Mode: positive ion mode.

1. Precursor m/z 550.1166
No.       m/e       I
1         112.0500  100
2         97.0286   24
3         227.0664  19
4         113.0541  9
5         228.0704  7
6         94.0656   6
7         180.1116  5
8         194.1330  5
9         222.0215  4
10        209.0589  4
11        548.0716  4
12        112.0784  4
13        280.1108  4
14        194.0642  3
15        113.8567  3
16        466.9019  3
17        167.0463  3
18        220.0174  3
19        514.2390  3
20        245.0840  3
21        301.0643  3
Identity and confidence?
[M+H]+ of C18H24N5O13P; a weak lead is Nc1ccn(C2OC(COP(=O)(O)OC3C(O)C(CO)OC3n3ccc(=O)[nH]c3=O)C(O)C2O)c(=O)n1 or something close to it. Class: Pyrimidine nucleotides. Estimated probability 0.51. Retention time: 3.0 min.
Peak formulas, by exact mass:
112.0500 = C4H6N3O+
97.0286 = C5H5O2+
94.0656 = C6H8N+
Possible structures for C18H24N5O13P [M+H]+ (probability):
Nc1ccn(C2OC(CO)C(OP(=O)(O)OCC3OC(n4ccc(=O)[nH]c4=O)C(O)C3O)C2O)c(=O)n1 0.30
Nc1ccn(C2OC(COP(=O)(O)OC3C(CO)OC(n4ccc(=O)[nH]c4=O)C3O)C(O)C2O)c(=O)n1 0.29
Nc1ccn(C2OC(COP(=O)(O)OC3C(O)C(CO)OC3n3ccc(=O)[nH]c3=O)C(O)C2O)c(=O)n1 0.05
none of these 0.36

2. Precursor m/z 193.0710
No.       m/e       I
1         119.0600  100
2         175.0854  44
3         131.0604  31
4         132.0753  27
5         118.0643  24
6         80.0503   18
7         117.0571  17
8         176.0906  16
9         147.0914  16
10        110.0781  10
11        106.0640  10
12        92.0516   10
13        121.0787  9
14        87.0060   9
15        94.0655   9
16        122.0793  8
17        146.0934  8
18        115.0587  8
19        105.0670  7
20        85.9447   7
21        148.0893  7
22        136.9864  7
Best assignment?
Low-mass fragments fit 119.0600 C7H7N2+, 94.0655 C6H8N+, 80.0503 C5H6N+. Retention time: 1.1 min.

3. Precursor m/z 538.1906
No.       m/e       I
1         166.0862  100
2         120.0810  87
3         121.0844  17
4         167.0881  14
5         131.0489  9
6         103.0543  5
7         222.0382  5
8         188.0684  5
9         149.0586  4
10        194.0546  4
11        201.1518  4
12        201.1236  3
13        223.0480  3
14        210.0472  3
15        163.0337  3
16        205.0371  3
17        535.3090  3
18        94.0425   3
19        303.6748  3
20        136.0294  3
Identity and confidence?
Best ion formula, uncertain: C25H32NO12+. Estimated probability 0.51. Retention time: 1.3 min.
Peak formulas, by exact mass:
222.0382 = C10H8NO5+
166.0862 = C9H12NO2+
131.0489 = C9H7O+
103.0543 = C8H7+

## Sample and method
Organism or sample type: Solanum tuberosum
Acquired on: maXis Impact
Material: potato tuber
Method: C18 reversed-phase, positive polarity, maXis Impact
Treatment: Steamed
Strain: Mountain Rose
Flesh color: Red
Study: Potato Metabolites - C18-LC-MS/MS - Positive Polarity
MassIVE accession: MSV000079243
